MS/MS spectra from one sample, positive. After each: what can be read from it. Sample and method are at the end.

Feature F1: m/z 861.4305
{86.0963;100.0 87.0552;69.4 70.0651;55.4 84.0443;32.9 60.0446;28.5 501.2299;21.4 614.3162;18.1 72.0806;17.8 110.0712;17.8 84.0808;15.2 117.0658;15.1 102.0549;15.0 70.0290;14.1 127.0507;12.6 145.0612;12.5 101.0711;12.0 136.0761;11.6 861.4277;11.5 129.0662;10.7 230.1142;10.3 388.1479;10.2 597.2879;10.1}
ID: Small ions: 145.0612 C5H9N2O3+, 136.0761 C8H10NO+, 129.0662 C5H9N2O2+, 127.0507 C5H7N2O2+, 117.0658 C4H9N2O2+, 110.0712 C5H8N3+, 102.0549 C4H8NO2+, 101.0711 C4H9N2O+, 87.0552 C3H7N2O+, 86.0963 C5H12N+, 84.0808 C5H10N+, 84.0443 C4H6NO+, 72.0806 C4H10N+, 70.0651 C4H8N+, 70.0290 C3H4NO+, 60.0446 C2H6NO+. Eluted at 3.8 min.

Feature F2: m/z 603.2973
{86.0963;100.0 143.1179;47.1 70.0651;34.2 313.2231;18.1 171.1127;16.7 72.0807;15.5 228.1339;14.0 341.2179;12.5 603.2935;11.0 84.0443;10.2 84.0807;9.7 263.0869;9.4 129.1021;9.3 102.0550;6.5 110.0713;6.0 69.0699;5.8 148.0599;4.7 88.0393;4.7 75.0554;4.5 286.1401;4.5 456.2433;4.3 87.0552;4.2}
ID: Tentative composition C25H43N6O11+. Eluted at 3.8 min.
Annotated peaks: 603.2935 C25H43N6O11+ precursor; 313.2231 C15H29N4O3+; 286.1401 C12H20N3O5+; 263.0869 C9H15N2O7+; 228.1339 C10H18N3O3+; 171.1127 C8H15N2O2+; 148.0599 C5H10NO4+; 143.1179 C7H15N2O+; 129.1021 C6H13N2O+; 110.0713 C5H8N3+; 102.0550 C4H8NO2+; 88.0393 C3H6NO2+; 87.0552 C3H7N2O+; 86.0963 C5H12N+; 84.0807 C5H10N+; 84.0443 C4H6NO+; 75.0554 C2H7N2O+; 72.0807 C4H10N+; 70.0651 C4H8N+; 69.0699 C5H9+

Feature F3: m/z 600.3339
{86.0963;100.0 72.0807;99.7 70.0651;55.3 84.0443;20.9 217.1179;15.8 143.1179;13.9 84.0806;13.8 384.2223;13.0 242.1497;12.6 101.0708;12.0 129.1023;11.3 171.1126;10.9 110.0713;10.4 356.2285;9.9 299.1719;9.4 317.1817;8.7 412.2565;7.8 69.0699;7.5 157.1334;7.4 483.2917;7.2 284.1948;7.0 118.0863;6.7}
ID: Tentative composition C26H46N7O9+. This ion alone may not settle the call. Eluted at 3.9 min.
Annotated peaks: 483.2917 C22H39N6O6+; 317.1817 C13H25N4O5+; 299.1719 C13H23N4O4+; 242.1497 C11H20N3O3+; 217.1179 C9H17N2O4+; 171.1126 C8H15N2O2+; 157.1334 C8H17N2O+; 143.1179 C7H15N2O+; 129.1023 C6H13N2O+; 118.0863 C5H12NO2+; 110.0713 C5H8N3+; 101.0708 C4H9N2O+; 86.0963 C5H12N+; 84.0806 C5H10N+; 84.0443 C4H6NO+; 72.0807 C4H10N+; 70.0651 C4H8N+; 69.0699 C5H9+

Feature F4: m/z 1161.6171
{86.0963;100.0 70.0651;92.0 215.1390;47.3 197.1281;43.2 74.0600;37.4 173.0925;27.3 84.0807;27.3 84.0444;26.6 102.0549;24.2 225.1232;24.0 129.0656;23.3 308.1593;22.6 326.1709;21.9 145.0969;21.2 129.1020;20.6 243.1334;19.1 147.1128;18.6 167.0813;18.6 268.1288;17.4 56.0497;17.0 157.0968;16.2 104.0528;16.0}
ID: Tentative composition C50H89N12O17S+. Eluted at 4.0 min.
Annotated peaks: 243.1334 C11H19N2O4+; 215.1390 C10H19N2O3+; 173.0925 C7H13N2O3+; 157.0968 C7H13N2O2+; 147.1128 C6H15N2O2+; 145.0969 C6H13N2O2+; 129.1020 C6H13N2O+; 129.0656 C5H9N2O2+; 104.0528 C4H10NS+; 102.0549 C4H8NO2+; 86.0963 C5H12N+; 84.0807 C5H10N+; 84.0444 C4H6NO+; 74.0600 C3H8NO+; 70.0651 C4H8N+; 56.0497 C3H6N+

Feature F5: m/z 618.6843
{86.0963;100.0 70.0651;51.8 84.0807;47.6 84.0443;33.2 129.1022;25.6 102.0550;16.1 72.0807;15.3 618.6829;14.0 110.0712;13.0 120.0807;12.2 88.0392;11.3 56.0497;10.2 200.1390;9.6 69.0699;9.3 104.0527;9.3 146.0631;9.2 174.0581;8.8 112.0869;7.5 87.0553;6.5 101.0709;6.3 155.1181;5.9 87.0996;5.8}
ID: Small ions: 155.1181 C8H15N2O+, 129.1022 C6H13N2O+, 120.0807 C8H10N+, 112.0869 C5H10N3+, 110.0712 C5H8N3+, 102.0550 C4H8NO2+, 101.0709 C4H9N2O+, 88.0392 C3H6NO2+, 87.0553 C3H7N2O+, 86.0963 C5H12N+, 84.0807 C5H10N+, 84.0443 C4H6NO+, 72.0807 C4H10N+, 70.0651 C4H8N+, 69.0699 C5H9+, 56.0497 C3H6N+. Eluted at 4.0 min.

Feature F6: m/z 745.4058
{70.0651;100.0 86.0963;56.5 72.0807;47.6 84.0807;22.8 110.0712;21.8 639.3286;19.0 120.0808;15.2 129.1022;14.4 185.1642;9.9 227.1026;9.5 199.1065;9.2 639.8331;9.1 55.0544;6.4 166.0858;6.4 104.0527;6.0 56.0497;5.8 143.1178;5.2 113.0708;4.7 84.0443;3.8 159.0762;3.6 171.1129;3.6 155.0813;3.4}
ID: Small ions: 143.1178 C7H15N2O+, 129.1022 C6H13N2O+, 120.0808 C8H10N+, 110.0712 C5H8N3+, 86.0963 C5H12N+, 84.0807 C5H10N+, 72.0807 C4H10N+, 70.0651 C4H8N+, 56.0497 C3H6N+, 55.0544 C4H7+. Eluted at 4.6 min.

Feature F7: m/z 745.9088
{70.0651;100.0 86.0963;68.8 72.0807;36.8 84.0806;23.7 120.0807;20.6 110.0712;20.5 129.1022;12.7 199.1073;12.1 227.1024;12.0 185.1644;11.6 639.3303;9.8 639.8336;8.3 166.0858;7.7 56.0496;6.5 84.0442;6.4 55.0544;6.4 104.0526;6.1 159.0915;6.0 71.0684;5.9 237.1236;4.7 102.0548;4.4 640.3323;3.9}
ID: Small ions: 159.0915 C10H11N2+, 129.1022 C6H13N2O+, 120.0807 C8H10N+, 110.0712 C5H8N3+, 86.0963 C5H12N+, 84.0806 C5H10N+, 84.0442 C4H6NO+, 72.0807 C4H10N+, 70.0651 C4H8N+, 56.0496 C3H6N+, 55.0544 C4H7+. Eluted at 4.6 min.

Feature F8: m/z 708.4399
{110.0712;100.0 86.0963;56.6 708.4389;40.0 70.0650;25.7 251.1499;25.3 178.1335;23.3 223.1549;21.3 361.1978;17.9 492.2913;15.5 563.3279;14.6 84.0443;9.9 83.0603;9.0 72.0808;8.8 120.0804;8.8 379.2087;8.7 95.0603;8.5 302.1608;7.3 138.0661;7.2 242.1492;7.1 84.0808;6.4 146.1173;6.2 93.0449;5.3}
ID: Small ions: 146.1173 C7H16NO2+, 138.0661 C6H8N3O+, 120.0804 C8H10N+, 110.0712 C5H8N3+, 95.0603 C5H7N2+, 93.0449 C5H5N2+, 86.0963 C5H12N+, 84.0808 C5H10N+, 84.0443 C4H6NO+, 83.0603 C4H7N2+, 72.0808 C4H10N+, 70.0650 C4H8N+. Eluted at 4.6 min.

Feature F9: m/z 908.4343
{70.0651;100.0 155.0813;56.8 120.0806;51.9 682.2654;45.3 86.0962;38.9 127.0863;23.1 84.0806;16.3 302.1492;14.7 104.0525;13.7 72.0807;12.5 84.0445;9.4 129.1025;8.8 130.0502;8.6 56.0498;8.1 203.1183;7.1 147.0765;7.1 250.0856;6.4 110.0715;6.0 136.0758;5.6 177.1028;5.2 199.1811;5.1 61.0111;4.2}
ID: Small ions: 155.0813 C7H11N2O2+, 147.0765 C5H11N2O3+, 136.0758 C8H10NO+, 130.0502 C5H8NO3+, 129.1025 C6H13N2O+, 127.0863 C6H11N2O+, 120.0806 C8H10N+, 110.0715 C5H8N3+, 86.0962 C5H12N+, 84.0806 C5H10N+, 84.0445 C4H6NO+, 72.0807 C4H10N+, 70.0651 C4H8N+, 56.0498 C3H6N+. Eluted at 4.6 min.

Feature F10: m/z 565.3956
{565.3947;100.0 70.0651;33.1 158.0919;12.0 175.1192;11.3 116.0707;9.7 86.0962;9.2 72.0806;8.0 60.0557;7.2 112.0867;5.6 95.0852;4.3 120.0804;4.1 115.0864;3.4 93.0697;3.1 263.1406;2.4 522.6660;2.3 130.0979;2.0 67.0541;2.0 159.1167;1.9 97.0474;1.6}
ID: Likely Arg-CA, CC(CCC(=O)NC(CCCNC(=N)N)C(=O)O)C1CCC2C3C(O)CC4CC(O)CCC4(C)C3CC(O)C12C or a close isomer (C30H52N4O6, [M+H]+). Likely class: Steroids and steroid derivatives. Eluted at 4.7 min.
Annotated peaks: 565.3947 C30H53N4O6+ precursor; 175.1192 C6H15N4O2+; 159.1167 C12H15+; 158.0919 C6H12N3O2+; 130.0979 C5H12N3O+; 120.0804 C8H10N+; 116.0707 C5H10NO2+; 115.0864 C5H11N2O+; 112.0867 C5H10N3+; 95.0852 C7H11+; 93.0697 C7H9+; 86.0962 C5H12N+; 72.0806 C4H10N+; 70.0651 C4H8N+; 67.0541 C5H7+

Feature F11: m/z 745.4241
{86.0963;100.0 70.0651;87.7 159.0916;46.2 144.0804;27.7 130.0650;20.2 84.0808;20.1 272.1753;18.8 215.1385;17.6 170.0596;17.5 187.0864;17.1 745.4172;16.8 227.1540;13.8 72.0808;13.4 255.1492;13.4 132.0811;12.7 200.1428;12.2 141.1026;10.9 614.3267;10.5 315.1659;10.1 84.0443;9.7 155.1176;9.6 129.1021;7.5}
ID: Tentative composition C36H57N8O9+. Eluted at 4.8 min.
Annotated peaks: 745.4172 C36H57N8O9+ precursor; 614.3267 C30H44N7O7+; 272.1753 C16H22N3O+; 255.1492 C16H19N2O+; 227.1540 C15H19N2+; 215.1385 C10H19N2O3+; 200.1428 C14H18N+; 187.0864 C11H11N2O+; 170.0596 C11H8NO+; 159.0916 C10H11N2+; 155.1176 C8H15N2O+; 144.0804 C10H10N+; 141.1026 C7H13N2O+; 132.0811 C9H10N+; 130.0650 C9H8N+; 129.1021 C6H13N2O+; 86.0963 C5H12N+; 84.0808 C5H10N+; 84.0443 C4H6NO+; 72.0808 C4H10N+; 70.0651 C4H8N+

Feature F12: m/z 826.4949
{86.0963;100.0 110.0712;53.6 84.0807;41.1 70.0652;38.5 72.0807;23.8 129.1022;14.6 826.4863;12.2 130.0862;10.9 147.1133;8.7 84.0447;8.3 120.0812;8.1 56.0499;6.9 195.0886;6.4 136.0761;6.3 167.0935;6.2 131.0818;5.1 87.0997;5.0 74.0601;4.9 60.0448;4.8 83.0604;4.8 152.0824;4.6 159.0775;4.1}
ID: Small ions: 147.1133 C6H15N2O2+, 136.0761 C8H10NO+, 131.0818 C5H11N2O2+, 130.0862 C6H12NO2+, 129.1022 C6H13N2O+, 120.0812 C8H10N+, 110.0712 C5H8N3+, 86.0963 C5H12N+, 84.0807 C5H10N+, 84.0447 C4H6NO+, 72.0807 C4H10N+, 70.0652 C4H8N+, 56.0499 C3H6N+. Eluted at 4.9 min.

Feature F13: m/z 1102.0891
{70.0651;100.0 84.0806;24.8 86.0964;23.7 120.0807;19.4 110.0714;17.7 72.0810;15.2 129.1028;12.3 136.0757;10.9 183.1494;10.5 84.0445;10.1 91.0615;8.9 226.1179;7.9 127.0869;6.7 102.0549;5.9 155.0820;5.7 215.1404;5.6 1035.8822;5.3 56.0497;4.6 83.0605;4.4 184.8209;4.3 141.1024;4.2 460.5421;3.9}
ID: Small ions: 155.0820 C7H11N2O2+, 136.0757 C8H10NO+, 127.0869 C6H11N2O+, 120.0807 C8H10N+, 110.0714 C5H8N3+, 102.0549 C4H8NO2+, 86.0964 C5H12N+, 84.0806 C5H10N+, 84.0445 C4H6NO+, 72.0810 C4H10N+, 70.0651 C4H8N+. Eluted at 4.9 min.

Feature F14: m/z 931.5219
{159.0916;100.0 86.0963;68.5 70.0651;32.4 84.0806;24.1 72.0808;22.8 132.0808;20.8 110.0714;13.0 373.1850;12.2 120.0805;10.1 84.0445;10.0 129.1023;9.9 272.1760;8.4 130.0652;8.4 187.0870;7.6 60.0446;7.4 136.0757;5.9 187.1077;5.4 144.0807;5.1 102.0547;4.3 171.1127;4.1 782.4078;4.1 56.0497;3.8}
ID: C44H71N10O12+; most likely C44H70N10O12 as [M+H]+. No structure assigned. This scan alone may not settle the call. Eluted at 4.9 min.
Ranked candidates for C44H70N10O12 [M+H]+: CC(C)CC(NC(=O)C(CC(C)C)NC(=O)C(CO)NC(=O)CNC(=O)CNC(=O)C(CC(C)C)NC(=O)C(Cc1c[nH]c2ccccc12)NC(=O)C(NC(=O)C(N)CO)C(C)C)C(=O)O, p=0.14; none of these, p=0.86
Annotated peaks: 272.1760 C16H22N3O+; 187.1077 C8H15N2O3+; 187.0870 C11H11N2O+; 171.1127 C8H15N2O2+; 159.0916 C10H11N2+; 144.0807 C10H10N+; 136.0757 C8H10NO+; 132.0808 C9H10N+; 130.0652 C9H8N+; 129.1023 C6H13N2O+; 120.0805 C8H10N+; 110.0714 C5H8N3+; 102.0547 C4H8NO2+; 86.0963 C5H12N+; 84.0806 C5H10N+; 84.0445 C4H6NO+; 72.0808 C4H10N+; 70.0651 C4H8N+; 60.0446 C2H6NO+

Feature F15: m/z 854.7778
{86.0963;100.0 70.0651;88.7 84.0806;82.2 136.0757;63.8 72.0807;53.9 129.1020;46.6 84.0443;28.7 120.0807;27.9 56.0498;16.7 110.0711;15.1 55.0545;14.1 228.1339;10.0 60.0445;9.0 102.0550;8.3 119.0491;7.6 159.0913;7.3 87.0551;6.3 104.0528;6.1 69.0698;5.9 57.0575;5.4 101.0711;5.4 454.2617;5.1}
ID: Small ions: 159.0913 C10H11N2+, 136.0757 C8H10NO+, 129.1020 C6H13N2O+, 120.0807 C8H10N+, 110.0711 C5H8N3+, 102.0550 C4H8NO2+, 101.0711 C4H9N2O+, 87.0551 C3H7N2O+, 86.0963 C5H12N+, 84.0806 C5H10N+, 84.0443 C4H6NO+, 72.0807 C4H10N+, 70.0651 C4H8N+, 69.0698 C5H9+, 60.0445 C2H6NO+, 56.0498 C3H6N+, 55.0545 C4H7+. Eluted at 5.0 min.

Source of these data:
Source: Mus musculus
Mass spectrometer: Q Exactive
Extract: 70% methanol
Genotype: Baat knockout
Material: jejunum
Dataset: BAAT knockout mouse metabolome
Tags: Mouse, bile acid, BAAT
Accession: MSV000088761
